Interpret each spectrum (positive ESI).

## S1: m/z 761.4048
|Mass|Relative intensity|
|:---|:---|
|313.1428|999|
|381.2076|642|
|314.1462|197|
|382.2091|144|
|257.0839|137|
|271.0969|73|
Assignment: Best ion formula, uncertain: C48H57O8+. Another ion of the same compound would help confirm this. Estimated probability 0.72. RT = 560 s.
Annotated peaks: 381.2076 = C24H29O4+; 313.1428 = C19H21O4+; 271.0969 = C16H15O4+

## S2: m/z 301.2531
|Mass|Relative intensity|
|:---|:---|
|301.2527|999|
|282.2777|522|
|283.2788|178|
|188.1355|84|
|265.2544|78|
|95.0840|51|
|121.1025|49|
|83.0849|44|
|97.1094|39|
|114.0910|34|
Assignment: Best ion formula, uncertain: C21H33O+. This spectrum alone may not be enough to confirm it. RT = 565 s

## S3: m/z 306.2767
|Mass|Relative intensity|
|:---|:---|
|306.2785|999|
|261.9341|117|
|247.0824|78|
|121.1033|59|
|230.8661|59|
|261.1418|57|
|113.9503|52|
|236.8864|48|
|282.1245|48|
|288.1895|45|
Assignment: Best ion formula, uncertain: C18H37NNaO+. Another ion of the same compound would help confirm this. RT = 616 s

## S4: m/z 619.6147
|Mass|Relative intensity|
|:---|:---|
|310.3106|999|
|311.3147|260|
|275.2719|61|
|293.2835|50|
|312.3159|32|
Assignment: Best ion formula, uncertain: C40H79N2O2+. Another ion of the same compound would help confirm this. Estimated probability 0.70. RT = 627 s.
Annotated peaks: 310.3106 = C20H40NO+; 293.2835 = C20H37O+

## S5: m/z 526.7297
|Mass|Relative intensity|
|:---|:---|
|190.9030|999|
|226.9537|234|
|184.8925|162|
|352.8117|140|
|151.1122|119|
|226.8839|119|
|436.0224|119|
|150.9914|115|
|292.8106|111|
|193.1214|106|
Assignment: Reads as inorganic or metal-containing ion. Estimated probability 0.65. RT = 788 s

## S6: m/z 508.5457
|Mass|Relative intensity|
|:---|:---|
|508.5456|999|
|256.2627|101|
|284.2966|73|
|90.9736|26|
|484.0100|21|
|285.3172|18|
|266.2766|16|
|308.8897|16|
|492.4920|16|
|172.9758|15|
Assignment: Best ion formula, uncertain: C34H70NO+. RT = 829 s

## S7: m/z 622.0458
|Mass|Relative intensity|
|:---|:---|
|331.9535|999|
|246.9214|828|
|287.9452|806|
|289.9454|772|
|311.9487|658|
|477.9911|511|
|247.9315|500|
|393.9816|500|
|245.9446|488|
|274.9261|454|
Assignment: Reads as inorganic or metal-containing ion. Estimated probability 0.65. RT = 899 s

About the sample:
Sample origin: Citrus sinensis
Acquired on: maXis 4G
Preparation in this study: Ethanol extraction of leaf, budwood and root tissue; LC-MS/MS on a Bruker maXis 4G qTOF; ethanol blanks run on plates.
This injection: strain: Ruby Red scion; disease rating: 4; health: Sick; genotype: rootstock 897 (Cleo x Flying Dragon Trifoliate); extract: ethanol; setting: orchard grove; material: Roots
Data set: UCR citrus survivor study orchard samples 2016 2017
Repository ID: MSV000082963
